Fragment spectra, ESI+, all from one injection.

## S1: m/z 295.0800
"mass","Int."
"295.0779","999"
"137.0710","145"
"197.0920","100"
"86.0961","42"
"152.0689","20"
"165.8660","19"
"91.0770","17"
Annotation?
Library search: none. No confident formula. Low-mass fragments fit 137.0710 C7H9N2O+, 86.0961 C5H12N+. It comes off at 74 s.

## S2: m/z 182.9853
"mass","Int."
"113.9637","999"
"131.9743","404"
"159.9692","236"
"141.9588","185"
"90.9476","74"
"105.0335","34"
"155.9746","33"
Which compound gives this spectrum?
Reads as inorganic or metal-containing ion. Confidence 0.80. It comes off at 76 s.

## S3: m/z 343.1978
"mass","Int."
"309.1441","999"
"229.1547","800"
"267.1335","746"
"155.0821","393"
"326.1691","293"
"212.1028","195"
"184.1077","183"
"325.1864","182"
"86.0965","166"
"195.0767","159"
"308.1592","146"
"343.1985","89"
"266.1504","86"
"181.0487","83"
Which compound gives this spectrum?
Ion formula probably C15H27N4O5+. Confidence 0.77. It comes off at 82 s.
Peaks: 343.1985 C15H27N4O5+ precursor; 325.1864 C15H25N4O4+; 308.1592 C15H22N3O4+; 267.1335 C13H19N2O4+; 266.1504 C13H20N3O3+; 229.1547 C11H21N2O3+; 212.1028 C9H14N3O3+; 195.0767 C9H11N2O3+; 184.1077 C8H14N3O2+; 181.0487 C9H9O4+; 155.0821 C7H11N2O2+; 86.0965 C5H12N+

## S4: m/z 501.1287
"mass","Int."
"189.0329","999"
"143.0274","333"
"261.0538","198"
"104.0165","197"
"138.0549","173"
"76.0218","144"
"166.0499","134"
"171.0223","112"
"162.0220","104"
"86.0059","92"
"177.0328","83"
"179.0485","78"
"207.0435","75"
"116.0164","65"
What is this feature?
Ion formula probably C19H25N4O10S+. Confidence 0.64. It comes off at 83 s.
Peaks: 166.0499 C8H8NO3+; 162.0220 C5H8NO3S+; 143.0274 C5H7N2OS+; 138.0549 C7H8NO2+; 116.0164 C4H6NOS+; 104.0165 C3H6NOS+; 86.0059 C3H4NS+; 76.0218 C2H6NS+

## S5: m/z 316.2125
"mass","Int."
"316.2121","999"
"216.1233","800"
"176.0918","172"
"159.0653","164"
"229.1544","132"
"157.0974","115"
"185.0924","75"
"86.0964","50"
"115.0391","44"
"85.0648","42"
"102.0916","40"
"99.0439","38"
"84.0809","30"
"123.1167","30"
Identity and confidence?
Tentatively COC(=O)CCC(=O)OCCN1C(C)(C)CC(O)CC1(C)C (C16H29NO5, [M+H]+). Confidence 0.64. It comes off at 83 s.
Peaks: 316.2121 C16H30NO5+ precursor; 216.1233 C10H18NO4+; 176.0918 C7H14NO4+; 159.0653 C7H11O4+; 115.0391 C5H7O3+; 102.0916 C5H12NO+; 99.0439 C5H7O2+; 86.0964 C5H12N+; 85.0648 C5H9O+
Structure candidates for C16H29NO5 [M+H]+, most likely first: COC(=O)CCC(=O)OCCN1C(C)(C)CC(O)CC1(C)C: 64%; C=C(CC(=O)OC)OOCCN1C(C)(C)CC(O)CC1(C)C: 6%; COC(=O)CCC(=O)OCCN1C(C)(C)CCC(O)C1(C)C: 3%; something else: 27%

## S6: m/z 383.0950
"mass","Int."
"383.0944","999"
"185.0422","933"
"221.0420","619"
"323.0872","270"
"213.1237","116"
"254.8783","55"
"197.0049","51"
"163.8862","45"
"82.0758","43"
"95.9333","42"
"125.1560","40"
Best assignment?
Likely formula C15H20O10 ([M+Na]+, ion C15H20NaO10+). Confidence 0.80. It comes off at 84 s.
Peaks: 383.0944 C15H20NaO10+ precursor; 221.0420 C9H10NaO5+; 197.0049 C6H6NaO6+; 185.0422 C6H10NaO5+
Structure candidates for C15H20O10 [M+Na]+, most likely first: Benzoic acid + 1O, 2MeO, O-Hex, COc1cc(C(=O)OC2OC(CO)C(O)C(O)C2O)cc(OC)c1O: 7%; Glucosyringic acid, COc1cc(C(=O)O)cc(OC)c1OC1OC(CO)C(O)C(O)C1O: 5%; something else: 88%

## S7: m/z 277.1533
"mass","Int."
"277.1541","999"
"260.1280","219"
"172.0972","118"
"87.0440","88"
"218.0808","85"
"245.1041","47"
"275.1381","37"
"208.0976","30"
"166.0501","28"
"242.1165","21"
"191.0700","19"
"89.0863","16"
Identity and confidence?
Ion formula probably C15H21N2O3+. A better scan would help confirm this. Confidence 0.65. It comes off at 84 s.
Peaks: 277.1541 C15H21N2O3+ precursor; 260.1280 C15H18NO3+; 245.1041 C14H15NO3+•; 242.1165 C15H16NO2+; 218.0808 C12H12NO3+; 208.0976 C11H14NO3+; 191.0700 C11H11O3+; 172.0972 C8H14NO3+; 166.0501 C8H8NO3+; 87.0440 C4H7O2+

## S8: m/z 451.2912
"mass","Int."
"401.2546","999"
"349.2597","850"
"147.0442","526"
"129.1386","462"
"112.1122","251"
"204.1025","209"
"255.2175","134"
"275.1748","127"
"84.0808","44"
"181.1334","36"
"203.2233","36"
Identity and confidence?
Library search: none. Formula candidates: C23H39N4O5+ (86% of fragment height). Low-mass fragments fit 129.1386 C7H17N2+, 112.1122 C7H14N+. It comes off at 84 s.

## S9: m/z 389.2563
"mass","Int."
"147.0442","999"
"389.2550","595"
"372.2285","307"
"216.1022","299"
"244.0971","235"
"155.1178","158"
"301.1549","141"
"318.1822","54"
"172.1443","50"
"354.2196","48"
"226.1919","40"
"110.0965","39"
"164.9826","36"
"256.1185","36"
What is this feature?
Ion formula probably C21H33N4O3+. Confidence 0.51. It comes off at 86 s.
Peaks: 389.2550 C21H33N4O3+ precursor; 372.2285 C21H30N3O3+; 318.1822 C17H24N3O3+; 301.1549 C17H21N2O3+; 244.0971 C14H14NO3+; 216.1022 C13H14NO2+; 172.1443 C8H18N3O+; 155.1178 C8H15N2O+; 147.0442 C9H7O2+

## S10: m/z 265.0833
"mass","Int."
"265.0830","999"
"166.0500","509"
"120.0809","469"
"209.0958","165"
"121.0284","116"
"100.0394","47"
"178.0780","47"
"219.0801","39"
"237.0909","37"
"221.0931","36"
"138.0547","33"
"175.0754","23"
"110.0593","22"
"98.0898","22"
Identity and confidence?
Ion formula probably C12H13N2O5+. A better scan would help confirm this. Confidence 0.74. It comes off at 86 s.
Peaks: 265.0830 C12H13N2O5+ precursor; 221.0931 C11H13N2O3+; 175.0754 C11H11O2+; 166.0500 C8H8NO3+; 138.0547 C7H8NO2+; 121.0284 C7H5O2+; 120.0809 C8H10N+; 110.0593 C6H8NO+; 100.0394 C4H6NO2+

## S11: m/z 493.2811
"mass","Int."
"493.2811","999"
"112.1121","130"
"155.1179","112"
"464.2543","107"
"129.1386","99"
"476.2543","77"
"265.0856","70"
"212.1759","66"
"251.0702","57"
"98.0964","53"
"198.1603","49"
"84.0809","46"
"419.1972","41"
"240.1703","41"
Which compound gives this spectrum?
Tentatively O=C1C2c3cc(ccc3OC2c2ccc(O)cc2)C2CC(O)=NCCCN1CCCCNCCCN2 or a related isomer (C28H36N4O4, [M+H]+). Likely class: 2-arylbenzofuran flavonoids. Confidence 0.52. It comes off at 87 s.
Peaks: 493.2811 C28H37N4O4+ precursor; 476.2543 C28H34N3O4+; 464.2543 C27H34N3O4+; 419.1972 C25H27N2O4+; 265.0856 C17H13O3+; 251.0702 C16H11O3+; 240.1703 C12H22N3O2+; 212.1759 C11H22N3O+; 198.1603 C10H20N3O+; 155.1179 C8H15N2O+; 129.1386 C7H17N2+; 112.1121 C7H14N+; 98.0964 C6H12N+; 84.0809 C5H10N+
Structure candidates for C28H36N4O4 [M+H]+, most likely first: O=C1C2c3cc(ccc3OC2c2ccc(O)cc2)C2CC(O)=NCCCN1CCCCNCCCN2: 42%; O=C1CC2NCCCNCCCCN(CCCN1)C(=O)C1c3c(cccc32)OC1c1ccc(O)cc1: 13%; O=C1CC2NCCCNCCCCN(CCCN1)C(=O)C=Cc1ccc(O)c(c1)Oc1ccc2cc1: 6%; something else: 39%

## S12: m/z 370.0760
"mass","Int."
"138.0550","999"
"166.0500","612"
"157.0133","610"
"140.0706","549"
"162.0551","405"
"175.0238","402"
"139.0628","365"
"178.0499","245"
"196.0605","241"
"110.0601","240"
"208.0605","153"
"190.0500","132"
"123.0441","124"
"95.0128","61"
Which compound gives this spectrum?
Likely formula C15H15NO10 ([M+H]+, ion C15H16NO10+). Confidence 0.84. It comes off at 88 s.
Peaks: 208.0605 C10H10NO4+; 196.0605 C9H10NO4+; 190.0500 C10H8NO3+; 178.0499 C9H8NO3+; 175.0238 C6H7O6+; 166.0500 C8H8NO3+; 162.0551 C9H8NO2+; 157.0133 C6H5O5+; 140.0706 C7H10NO2+; 139.0628 C7H9NO2+•; 138.0550 C7H8NO2+; 123.0441 C7H7O2+; 110.0601 C6H8NO+; 95.0128 C5H3O2+

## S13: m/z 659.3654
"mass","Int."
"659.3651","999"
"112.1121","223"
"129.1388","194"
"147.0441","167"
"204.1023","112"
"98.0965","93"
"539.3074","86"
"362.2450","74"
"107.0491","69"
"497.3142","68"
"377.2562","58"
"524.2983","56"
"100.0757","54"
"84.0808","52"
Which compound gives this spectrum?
Likely formula C34H50N4O9 ([M+H]+, ion C34H51N4O9+). Confidence 0.78. It comes off at 89 s.
Peaks: 659.3651 C34H51N4O9+ precursor; 539.3074 C26H43N4O8+; 204.1023 C12H14NO2+; 147.0441 C9H7O2+; 129.1388 C7H17N2+; 112.1121 C7H14N+; 107.0491 C7H7O+; 100.0757 C5H10NO+; 98.0965 C6H12N+; 84.0808 C5H10N+

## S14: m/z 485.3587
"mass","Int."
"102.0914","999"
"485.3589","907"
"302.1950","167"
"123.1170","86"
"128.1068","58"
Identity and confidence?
[M+H]+ of C26H48N2O6, probably CC1(C)CC(OC(=O)CCC(=O)OC2CC(C)(C)N(CCO)C(C)(C)C2)CC(C)(C)N1CCO. Likely class: Piperidines. Confidence 0.72. It comes off at 91 s.
Peaks: 485.3589 C26H49N2O6+ precursor; 302.1950 C15H28NO5+; 128.1068 C7H14NO+; 123.1170 C9H15+; 102.0914 C5H12NO+
Structure candidates for C26H48N2O6 [M+H]+, most likely first: CC1(C)CC(OC(=O)CCC(=O)OC2CC(C)(C)N(CCO)C(C)(C)C2)CC(C)(C)N1CCO: 72%; CCON1C(C)(C)CC(OC(=O)CCC(=O)OC2CC(C)(C)N(OCC)C(C)(C)C2)CC1(C)C: 4%; something else: 24%

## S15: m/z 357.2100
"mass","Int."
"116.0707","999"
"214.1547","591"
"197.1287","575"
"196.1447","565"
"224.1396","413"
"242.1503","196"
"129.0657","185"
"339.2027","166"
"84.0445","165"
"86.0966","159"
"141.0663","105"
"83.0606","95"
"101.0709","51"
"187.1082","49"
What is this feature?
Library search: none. No confident formula. Low-mass fragments fit 129.0657 C5H9N2O2+, 116.0707 C5H10NO2+, 101.0709 C4H9N2O+, 86.0966 C5H12N+, 84.0445 C4H6NO+, 83.0606 C4H7N2+. It comes off at 91 s.

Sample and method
Organism or sample type: Zea mays
MS platform: Q-Exactive
Preparation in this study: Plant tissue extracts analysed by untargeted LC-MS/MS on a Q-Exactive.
Sample: treatment: uninoculated control; material: sprout; time: time point T3
Data set: Corn Time Laps II
